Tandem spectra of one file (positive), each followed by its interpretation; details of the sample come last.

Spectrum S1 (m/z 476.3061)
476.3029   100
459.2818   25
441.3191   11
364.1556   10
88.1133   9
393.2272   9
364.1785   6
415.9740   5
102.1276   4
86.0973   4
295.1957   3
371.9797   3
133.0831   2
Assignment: Losses from the precursor: NH3 to 459.2818. Low-mass fragments fit 102.1276 C6H16N+, 88.1133 C5H14N+, 86.0973 C5H12N+. Eluted at 17.3 min.

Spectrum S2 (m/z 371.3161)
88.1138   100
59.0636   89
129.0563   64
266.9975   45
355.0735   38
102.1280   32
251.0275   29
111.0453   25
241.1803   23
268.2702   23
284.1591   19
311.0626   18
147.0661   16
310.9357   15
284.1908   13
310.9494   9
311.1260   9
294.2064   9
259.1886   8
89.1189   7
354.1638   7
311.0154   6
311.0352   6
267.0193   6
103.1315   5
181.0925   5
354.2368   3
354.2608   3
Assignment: Low-mass fragments fit 111.0453 C6H7O2+, 102.1280 C6H16N+. Eluted at 14.7 min.

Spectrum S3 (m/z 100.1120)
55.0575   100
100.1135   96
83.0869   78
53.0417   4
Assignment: Ion formula C6H14N+; adduct and structure open. Eluted at 17.8 min.

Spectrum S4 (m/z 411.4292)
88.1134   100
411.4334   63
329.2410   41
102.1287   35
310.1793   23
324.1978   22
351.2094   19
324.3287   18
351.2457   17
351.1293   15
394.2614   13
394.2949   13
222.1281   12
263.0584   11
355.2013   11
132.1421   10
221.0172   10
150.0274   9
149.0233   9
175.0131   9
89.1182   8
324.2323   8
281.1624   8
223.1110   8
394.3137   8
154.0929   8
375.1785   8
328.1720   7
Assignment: Low-mass fragments fit 102.1287 C6H16N+, 88.1134 C5H14N+. Eluted at 17.2 min.

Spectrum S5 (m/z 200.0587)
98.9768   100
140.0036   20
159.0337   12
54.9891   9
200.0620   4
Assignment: Likely calcium adduct ion: CaC7H14NO3+. Eluted at 18.0 min.

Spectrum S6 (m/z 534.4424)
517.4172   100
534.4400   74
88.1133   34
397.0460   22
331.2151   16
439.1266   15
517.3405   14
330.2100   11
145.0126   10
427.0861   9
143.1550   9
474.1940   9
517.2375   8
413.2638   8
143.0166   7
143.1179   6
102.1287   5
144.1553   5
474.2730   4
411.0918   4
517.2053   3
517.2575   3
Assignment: Losses from the precursor: NH3 to 517.4172. Low-mass fragments fit 143.1550 C8H19N2+, 102.1287 C6H16N+, 88.1133 C5H14N+. Ranked ion formulas (unconfirmed): C35H56N3O+ (34% of fragment height). Eluted at 14.8 min.

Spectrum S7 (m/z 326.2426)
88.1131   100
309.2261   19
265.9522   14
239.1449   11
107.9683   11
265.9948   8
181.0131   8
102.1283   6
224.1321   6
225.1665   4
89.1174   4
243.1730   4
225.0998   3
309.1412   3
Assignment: Low-mass fragments fit 102.1283 C6H16N+, 88.1131 C5H14N+. Eluted at 15.2 min.

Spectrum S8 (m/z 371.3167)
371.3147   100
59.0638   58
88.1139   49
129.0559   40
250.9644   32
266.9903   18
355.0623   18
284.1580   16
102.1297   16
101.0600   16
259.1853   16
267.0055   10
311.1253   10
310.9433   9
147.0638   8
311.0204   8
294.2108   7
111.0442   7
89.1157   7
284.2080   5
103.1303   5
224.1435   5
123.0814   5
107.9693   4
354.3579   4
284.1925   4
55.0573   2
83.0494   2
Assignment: Low-mass fragments fit 129.0559 C6H9O3+, 123.0814 C8H11O+. Eluted at 16.2 min.

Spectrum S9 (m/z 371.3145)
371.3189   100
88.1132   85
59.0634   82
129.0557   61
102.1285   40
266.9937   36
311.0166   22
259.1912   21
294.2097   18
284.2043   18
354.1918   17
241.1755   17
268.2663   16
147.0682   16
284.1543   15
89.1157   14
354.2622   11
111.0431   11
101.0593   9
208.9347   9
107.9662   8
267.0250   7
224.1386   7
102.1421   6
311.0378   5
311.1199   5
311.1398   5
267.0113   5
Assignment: Low-mass fragments fit 129.0557 C6H9O3+, 102.1285 C6H16N+, 88.1132 C5H14N+. Eluted at 15.1 min.

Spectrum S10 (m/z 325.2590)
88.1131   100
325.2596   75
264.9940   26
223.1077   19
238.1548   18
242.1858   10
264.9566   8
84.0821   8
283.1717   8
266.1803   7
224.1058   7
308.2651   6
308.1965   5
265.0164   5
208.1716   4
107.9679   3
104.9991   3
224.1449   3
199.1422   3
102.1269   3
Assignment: Low-mass fragments fit 88.1131 C5H14N+, 84.0821 C5H10N+. Eluted at 15.6 min.

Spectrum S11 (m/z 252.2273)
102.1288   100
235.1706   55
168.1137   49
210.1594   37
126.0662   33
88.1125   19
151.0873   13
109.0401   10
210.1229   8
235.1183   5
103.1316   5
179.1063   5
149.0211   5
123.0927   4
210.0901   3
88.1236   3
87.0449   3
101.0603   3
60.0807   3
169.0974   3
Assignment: Low-mass fragments fit 88.1125 C5H14N+. Eluted at 17.9 min.

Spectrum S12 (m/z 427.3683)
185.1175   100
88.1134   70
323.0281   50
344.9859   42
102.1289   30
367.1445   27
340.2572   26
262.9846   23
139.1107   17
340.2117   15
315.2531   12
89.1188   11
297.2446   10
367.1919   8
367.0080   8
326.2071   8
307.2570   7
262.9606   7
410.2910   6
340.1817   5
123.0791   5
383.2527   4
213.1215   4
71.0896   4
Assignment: Low-mass fragments fit 102.1289 C6H16N+, 88.1134 C5H14N+. Eluted at 16.8 min.

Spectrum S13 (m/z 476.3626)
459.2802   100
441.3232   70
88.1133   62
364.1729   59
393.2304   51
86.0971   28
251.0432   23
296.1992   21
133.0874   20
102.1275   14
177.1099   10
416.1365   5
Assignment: Low-mass fragments fit 133.0874 C6H13O3+, 102.1275 C6H16N+, 88.1133 C5H14N+, 86.0971 C5H12N+. Eluted at 14.5 min.

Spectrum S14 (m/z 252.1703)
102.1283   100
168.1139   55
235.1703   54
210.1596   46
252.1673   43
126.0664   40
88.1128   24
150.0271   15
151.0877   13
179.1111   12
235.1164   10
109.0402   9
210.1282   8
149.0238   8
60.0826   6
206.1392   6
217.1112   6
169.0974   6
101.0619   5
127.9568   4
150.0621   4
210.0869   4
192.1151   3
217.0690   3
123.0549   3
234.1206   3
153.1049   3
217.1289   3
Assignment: Losses from the precursor: C2H2O to 210.1596. Ranked ion formulas (unconfirmed): C13H22N3O2+ (63% of fragment height). If C13H22N3O2+: fragment formulas: 210.1596 C11H20N3O+, 169.0974 C8H13N2O2+, 168.1139 C8H14N3O+, 151.0877 C8H11N2O+, 126.0664 C5H8N3O+, 109.0402 C5H5N2O+, 102.1283 C6H16N+, 88.1128 C5H14N+. Eluted at 17.2 min.

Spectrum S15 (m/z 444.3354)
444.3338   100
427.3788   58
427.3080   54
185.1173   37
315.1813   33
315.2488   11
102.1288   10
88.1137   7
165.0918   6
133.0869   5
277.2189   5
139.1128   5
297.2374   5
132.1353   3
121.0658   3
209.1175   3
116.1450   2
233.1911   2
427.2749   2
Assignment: Losses from the precursor: NH3 to 427.3080. Low-mass fragments fit 139.1128 C9H15O+, 133.0869 C6H13O3+, 121.0658 C8H9O+, 102.1288 C6H16N+. Eluted at 15.7 min.

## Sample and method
Organism: Mus musculus
Sample: enos background: +/+; health: control; material: plasma; genotype: db/m
Title: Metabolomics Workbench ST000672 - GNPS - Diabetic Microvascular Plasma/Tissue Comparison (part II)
